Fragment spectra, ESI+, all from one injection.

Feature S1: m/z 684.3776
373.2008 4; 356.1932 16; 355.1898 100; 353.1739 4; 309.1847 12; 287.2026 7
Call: Tentative formulas, best first: C38H54NO10+ 0.16. Eluted at 426 s.

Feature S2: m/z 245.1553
189.0913 24 C12H13O2+ (C4H8 lost); 175.0776 100 C11H11O2+ (C5H10 lost); 171.0816 17 C12H11O+ (C4H10O lost); 163.0767 21 C10H11O2+ (C6H10 lost); 161.0617 27 C10H9O2+ (C6H12 lost); 155.0591 23; 149.0607 27 C9H9O2+ (C7H12 lost); 131.0503 27 C9H7O+ (C7H14O lost); 129.0699 25 C10H9+ (C6H12O2 lost); 103.0562 17 C8H7+ (C8H14O2 lost)
Call: Composition C16H21O2+; not identified further. A better scan would help confirm this. Eluted at 427 s.

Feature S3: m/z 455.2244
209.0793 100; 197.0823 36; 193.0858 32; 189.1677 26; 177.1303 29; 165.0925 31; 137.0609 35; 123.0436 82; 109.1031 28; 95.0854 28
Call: Fragments with one fitting formula: 109.1031 C8H13+. Eluted at 511 s.

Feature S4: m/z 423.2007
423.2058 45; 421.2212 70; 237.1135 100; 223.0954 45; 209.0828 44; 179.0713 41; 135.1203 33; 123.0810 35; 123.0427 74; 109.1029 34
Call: Fragments with one fitting formula: 109.1029 C8H13+. Eluted at 515 s.

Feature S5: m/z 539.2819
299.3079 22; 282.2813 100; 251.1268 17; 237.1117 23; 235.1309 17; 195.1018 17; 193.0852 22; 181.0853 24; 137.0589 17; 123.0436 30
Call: Tentative formulas, best first: C27H43N2O7S+ 0.14. Eluted at 678 s.

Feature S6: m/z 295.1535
295.1538 22 precursor; 293.1763 12; 293.1377 28; 237.1107 86 C11H18NaO4+ (C3H6O lost); 235.1334 14 C12H20NaO3+ (C2H4O2 lost); 235.0955 31 C11H16NaO4+ (C3H8O lost); 207.1007 16 C10H16NaO3+ (C4H8O2 lost); 195.1013 26 C9H16NaO3+ (C5H8O2 lost); 179.0695 100 C8H12NaO3+ (C6H12O2 lost); 123.0418 12
Call: Tentative composition C14H24NaO5+. Eluted at 767 s.
Chance of each structure for C14H24O5 [M+Na]+: 1,2-bis[(4S)-2,2-dimethyl-1,3-dioxolan-4-yl]but-3-en-2-ol, C=CC(O)(CC1COC(C)(C)O1)C1COC(C)(C)O1 0.16; not listed 0.84

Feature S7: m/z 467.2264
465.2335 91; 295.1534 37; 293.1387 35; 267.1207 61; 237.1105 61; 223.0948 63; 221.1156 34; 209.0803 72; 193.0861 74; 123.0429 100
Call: Unassigned. Eluted at 785 s.

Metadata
Source given for the study: food metagenome
Acquired on: maXis
Material: food and beverage
Method: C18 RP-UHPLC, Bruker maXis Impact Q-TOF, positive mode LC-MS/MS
Extract: ethanol
Dataset: Global Foodomics dataset 3500
Tags: food
